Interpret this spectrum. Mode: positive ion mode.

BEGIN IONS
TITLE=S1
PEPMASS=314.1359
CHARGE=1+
115.0546 8 C9H7+
121.1009 1
133.0648 2 C9H9O+
136.0392 11 C7H6NO2+
214.1202 44 C12H17NNaO+
214.1796 4
222.0919 1
250.0873 1
268.0974 5
273.1105 1
279.1582 1
296.1324 1
314.1362 100 C16H21NNaO4+ (precursor)
END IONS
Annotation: Tentative composition C16H21NNaO4+. (p = 0.83). Elutes at 406 s.

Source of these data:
Source given for the study: environmental samples
Mass spectrometer: Q Exactive
Preparation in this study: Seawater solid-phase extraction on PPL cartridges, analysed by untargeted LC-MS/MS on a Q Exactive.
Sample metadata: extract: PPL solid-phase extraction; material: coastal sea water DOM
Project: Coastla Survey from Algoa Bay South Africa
